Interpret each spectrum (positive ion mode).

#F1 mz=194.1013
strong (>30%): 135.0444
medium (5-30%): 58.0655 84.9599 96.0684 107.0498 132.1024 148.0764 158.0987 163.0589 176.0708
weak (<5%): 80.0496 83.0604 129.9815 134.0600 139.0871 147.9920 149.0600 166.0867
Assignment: Small ions: 132.1024 C6H14NO2+, 58.0655 C3H8N+. RT 7.5 min.

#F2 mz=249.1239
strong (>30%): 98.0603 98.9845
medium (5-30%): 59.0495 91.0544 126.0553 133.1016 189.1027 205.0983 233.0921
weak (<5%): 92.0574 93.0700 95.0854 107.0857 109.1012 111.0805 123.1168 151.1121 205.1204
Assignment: Small ions: 133.1016 C10H13+, 126.0553 C6H8NO2+, 98.0603 C5H8NO+, 91.0544 C7H7+, 59.0495 C3H7O+. RT 7.5 min.

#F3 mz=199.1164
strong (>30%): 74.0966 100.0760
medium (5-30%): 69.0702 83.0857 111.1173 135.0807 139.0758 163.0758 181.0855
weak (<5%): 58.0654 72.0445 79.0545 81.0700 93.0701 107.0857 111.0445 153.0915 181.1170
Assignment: Ion formula C10H16NO3+; adduct and structure open. The selected precursor is its M+1 isotope peak. RT 7.5 min.

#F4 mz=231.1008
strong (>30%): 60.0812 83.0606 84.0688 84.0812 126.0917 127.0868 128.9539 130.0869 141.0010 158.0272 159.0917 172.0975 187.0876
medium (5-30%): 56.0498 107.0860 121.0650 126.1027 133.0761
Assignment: Small ions: 127.0868 C6H11N2O+, 126.1027 C6H12N3+, 126.0917 C7H12NO+, 121.0650 C8H9O+, 107.0860 C8H11+, 84.0812 C5H10N+, 83.0606 C4H7N2+, 60.0812 C3H10N+, 56.0498 C3H6N+. Possible markers: 84.0812 (lysine or pipecolate immonium). RT 7.5 min.

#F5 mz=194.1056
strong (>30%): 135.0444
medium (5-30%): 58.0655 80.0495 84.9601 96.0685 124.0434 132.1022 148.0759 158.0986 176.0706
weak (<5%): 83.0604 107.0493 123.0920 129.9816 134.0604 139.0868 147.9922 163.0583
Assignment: Small ions: 148.0759 C9H10NO+, 58.0655 C3H8N+. RT 7.5 min.

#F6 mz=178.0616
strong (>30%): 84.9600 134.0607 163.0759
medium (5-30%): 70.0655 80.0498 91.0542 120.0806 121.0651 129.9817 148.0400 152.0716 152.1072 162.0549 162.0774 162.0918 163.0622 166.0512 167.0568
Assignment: Ion formula C8H8N3O2+; adduct and structure open. A better scan would help confirm this. Some main peaks are unassigned, so the spectrum may be mixed. RT 7.5 min.

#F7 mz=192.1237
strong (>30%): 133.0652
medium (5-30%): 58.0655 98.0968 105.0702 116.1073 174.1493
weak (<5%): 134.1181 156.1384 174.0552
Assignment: Best ion formula, uncertain: C8H18NO4+. This spectrum alone may not be enough to confirm it. RT 7.6 min.

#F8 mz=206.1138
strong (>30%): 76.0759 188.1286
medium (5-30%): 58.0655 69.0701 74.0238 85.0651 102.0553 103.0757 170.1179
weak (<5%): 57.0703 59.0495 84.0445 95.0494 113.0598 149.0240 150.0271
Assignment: Best ion formula, uncertain: C7H16N3O4+. RT 7.6 min.
Fragment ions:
  m/z 103.0757 C5H11O2+
  m/z 102.0553 C4H8NO2+
  m/z 95.0494 C6H7O+
  m/z 85.0651 C5H9O+
  m/z 76.0759 C3H10NO+
  m/z 74.0238 C2H4NO2+
  m/z 69.0701 C5H9+
  m/z 58.0655 C3H8N+

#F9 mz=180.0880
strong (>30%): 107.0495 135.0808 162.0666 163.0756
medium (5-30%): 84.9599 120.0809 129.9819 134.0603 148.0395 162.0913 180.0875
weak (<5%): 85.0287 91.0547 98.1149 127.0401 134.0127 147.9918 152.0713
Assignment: Small ions: 135.0808 C9H11O+, 120.0809 C8H10N+, 107.0495 C7H7O+. RT 7.6 min.

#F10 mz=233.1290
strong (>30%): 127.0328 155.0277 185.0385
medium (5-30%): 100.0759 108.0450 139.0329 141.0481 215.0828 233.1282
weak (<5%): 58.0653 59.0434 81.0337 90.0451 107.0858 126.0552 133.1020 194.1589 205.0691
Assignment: Small ions: 108.0450 C6H6NO+, 100.0759 C5H10NO+. RT 7.6 min.

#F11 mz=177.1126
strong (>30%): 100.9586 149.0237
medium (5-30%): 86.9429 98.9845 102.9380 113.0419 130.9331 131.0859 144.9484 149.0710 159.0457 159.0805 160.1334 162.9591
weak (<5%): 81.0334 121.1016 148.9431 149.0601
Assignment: Ion formula C8H17O4+; adduct and structure open. A better scan would help confirm this. Some main peaks are unassigned, so the spectrum may be mixed. RT 7.6 min.

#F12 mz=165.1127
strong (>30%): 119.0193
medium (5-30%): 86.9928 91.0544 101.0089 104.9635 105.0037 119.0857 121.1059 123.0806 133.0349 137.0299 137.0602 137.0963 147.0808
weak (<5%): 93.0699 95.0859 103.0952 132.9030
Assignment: Best ion formula, uncertain: C7H17O4+. This spectrum alone may not be enough to confirm it. Some main peaks are unassigned, so the spectrum may be mixed. RT 7.7 min.

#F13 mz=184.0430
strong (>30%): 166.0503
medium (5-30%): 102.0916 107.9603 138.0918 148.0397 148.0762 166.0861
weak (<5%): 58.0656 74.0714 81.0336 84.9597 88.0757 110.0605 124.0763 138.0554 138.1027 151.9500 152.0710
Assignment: No annotation. RT 7.8 min.

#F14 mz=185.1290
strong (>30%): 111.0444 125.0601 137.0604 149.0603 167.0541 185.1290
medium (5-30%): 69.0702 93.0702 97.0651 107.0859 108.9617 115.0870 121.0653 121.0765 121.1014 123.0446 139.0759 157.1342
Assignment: Best ion formula, uncertain: C9H17N2O2+. RT 7.8 min.
Fragment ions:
  m/z 185.1290 C9H17N2O2+ (precursor)
  m/z 157.1342 C8H17N2O+ loss of CO
  m/z 139.0759 C8H11O2+ loss of CH6N2
  m/z 125.0601 C7H9O2+ loss of C2H8N2
  m/z 121.0765 C7H9N2+ loss of C2H8O2
  m/z 121.0653 C8H9O+ loss of CH8N2O
  m/z 115.0870 C5H11N2O+ loss of C4H6O
  m/z 111.0444 C6H7O2+ loss of C3H10N2
  m/z 107.0859 C8H11+ loss of CH6N2O2
  m/z 97.0651 C6H9O+ loss of C3H8N2O
  m/z 93.0702 C7H9+ loss of C2H8N2O2
  m/z 69.0702 C5H9+

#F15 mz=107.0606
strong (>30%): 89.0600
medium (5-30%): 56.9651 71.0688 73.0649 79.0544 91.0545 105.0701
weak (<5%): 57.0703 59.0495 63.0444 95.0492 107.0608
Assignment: Best ion formula, uncertain: C6H7N2+. This spectrum alone may not be enough to confirm it. Some main peaks are unassigned, so the spectrum may be mixed. RT 7.8 min.

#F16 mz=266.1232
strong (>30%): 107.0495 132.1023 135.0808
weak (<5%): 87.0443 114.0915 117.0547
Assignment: Small ions: 135.0808 C9H11O+, 132.1023 C6H14NO2+, 107.0495 C7H7O+. RT 7.8 min.

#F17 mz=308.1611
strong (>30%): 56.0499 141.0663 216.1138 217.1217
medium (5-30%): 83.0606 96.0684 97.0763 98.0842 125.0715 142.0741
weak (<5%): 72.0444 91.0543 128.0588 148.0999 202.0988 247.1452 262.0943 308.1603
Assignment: Tentative formulas, best first: C15H22N3O4+ (score 0.69, explains 93%). If right, neutral C15H21N3O4, [M+H]+. Assuming C15H22N3O4+: main product ions: 247.1452 C14H19N2O2+, 216.1138 C12H14N3O+, 141.0663 C6H9N2O2+, 125.0715 C6H9N2O+, 97.0763 C5H9N2+, 83.0606 C4H7N2+, 56.0499 C3H6N+. RT 7.8 min.

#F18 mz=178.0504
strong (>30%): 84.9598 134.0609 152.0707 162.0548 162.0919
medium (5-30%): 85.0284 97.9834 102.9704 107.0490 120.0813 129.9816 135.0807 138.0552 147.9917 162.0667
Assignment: Mass differences fit CO2 to 134.0609. Small ions: 138.0552 C7H8NO2+, 107.0490 C7H7O+, 85.0284 C4H5O2+. RT 7.9 min.

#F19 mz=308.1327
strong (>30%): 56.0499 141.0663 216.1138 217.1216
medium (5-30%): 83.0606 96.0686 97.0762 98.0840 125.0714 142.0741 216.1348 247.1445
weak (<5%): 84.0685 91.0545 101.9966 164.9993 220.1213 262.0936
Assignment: Small ions: 141.0663 C6H9N2O2+, 125.0714 C6H9N2O+, 97.0762 C5H9N2+, 83.0606 C4H7N2+, 56.0499 C3H6N+. RT 7.9 min.

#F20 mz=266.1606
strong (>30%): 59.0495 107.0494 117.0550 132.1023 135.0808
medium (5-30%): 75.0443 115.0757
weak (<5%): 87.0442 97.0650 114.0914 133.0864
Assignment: Ion formula C11H24NO6+; adduct and structure open. A better scan would help confirm this. RT 7.9 min.
Fragment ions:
  m/z 135.0808 C9H11O+
  m/z 117.0550 C5H9O3+
  m/z 115.0757 C6H11O2+
  m/z 107.0494 C7H7O+
  m/z 97.0650 C6H9O+
  m/z 75.0443 C3H7O2+
  m/z 59.0495 C3H7O+

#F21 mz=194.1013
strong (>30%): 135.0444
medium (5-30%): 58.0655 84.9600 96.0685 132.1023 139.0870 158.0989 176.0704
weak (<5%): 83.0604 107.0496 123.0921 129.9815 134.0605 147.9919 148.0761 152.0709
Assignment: Small ions: 132.1023 C6H14NO2+, 58.0655 C3H8N+. RT 7.9 min.

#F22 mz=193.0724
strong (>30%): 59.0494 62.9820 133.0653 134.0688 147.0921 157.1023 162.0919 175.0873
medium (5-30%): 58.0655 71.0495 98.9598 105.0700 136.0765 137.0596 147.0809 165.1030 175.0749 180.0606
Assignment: Small ions: 136.0765 C8H10NO+, 71.0495 C4H7O+, 59.0494 C3H7O+, 58.0655 C3H8N+. Possible markers: 136.0765 (tyrosine immonium). RT 8.0 min.

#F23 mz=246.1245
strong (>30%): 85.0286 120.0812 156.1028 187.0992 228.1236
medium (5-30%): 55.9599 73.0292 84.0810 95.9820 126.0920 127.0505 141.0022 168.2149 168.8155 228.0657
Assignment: Small ions: 156.1028 C8H14NO2+, 127.0505 C5H7N2O2+, 126.0920 C7H12NO+, 120.0812 C8H10N+, 85.0286 C4H5O2+, 84.0810 C5H10N+. Possible markers: 120.0812 (phenylalanine immonium). RT 8.0 min.

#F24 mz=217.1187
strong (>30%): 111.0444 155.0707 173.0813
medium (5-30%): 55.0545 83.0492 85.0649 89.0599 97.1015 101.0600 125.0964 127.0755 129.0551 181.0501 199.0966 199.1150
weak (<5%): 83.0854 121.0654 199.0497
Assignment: Best ion formula, uncertain: C9H17N2O4+. This spectrum alone may not be enough to confirm it. RT 8.0 min.
Fragment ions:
  m/z 173.0813 C8H13O4+ loss of CH4N2
  m/z 155.0707 C8H11O3+ loss of CH6N2O
  m/z 129.0551 C6H9O3+ loss of C3H8N2O
  m/z 127.0755 C7H11O2+ loss of C2H6N2O2
  m/z 125.0964 C8H13O+ loss of CH4N2O3
  m/z 121.0654 C8H9O+ loss of CH8N2O3
  m/z 111.0444 C6H7O2+
  m/z 101.0600 C5H9O2+
  m/z 97.1015 C7H13+
  m/z 89.0599 C4H9O2+
  m/z 85.0649 C5H9O+
  m/z 83.0492 C5H7O+
  m/z 55.0545 C4H7+
Chance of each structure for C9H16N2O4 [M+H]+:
  prolylthreonine, CC(O)C(NC(=O)C1CCCN1)C(=O)O 0.45
  none of these 0.55

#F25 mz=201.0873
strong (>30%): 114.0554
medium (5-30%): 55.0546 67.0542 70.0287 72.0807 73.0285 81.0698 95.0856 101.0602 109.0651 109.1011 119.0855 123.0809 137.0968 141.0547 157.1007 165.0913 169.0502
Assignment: C8H13N2O4+; most likely C8H12N2O4 as [M+H]+. No structure assigned. RT 8.0 min.
Fragment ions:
  m/z 141.0547 C7H9O3+ loss of CH4N2O
  m/z 114.0554 C5H8NO2+ loss of C3H5NO2
  m/z 109.0651 C7H9O+ loss of CH4N2O3
  m/z 101.0602 C5H9O2+
  m/z 95.0856 C7H11+
  m/z 81.0698 C6H9+
  m/z 73.0285 C3H5O2+
  m/z 72.0807 C4H10N+
  m/z 70.0287 C3H4NO+
  m/z 67.0542 C5H7+
  m/z 55.0546 C4H7+

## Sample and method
Acquired on: Q Exactive
Preparation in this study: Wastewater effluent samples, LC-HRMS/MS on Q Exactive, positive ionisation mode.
Method: positive mode LC-MS/MS Q Exactive
Material: wastewater effluent
Study: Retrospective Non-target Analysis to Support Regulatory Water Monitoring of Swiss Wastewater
Keywords: wastewater, wastewater effluent
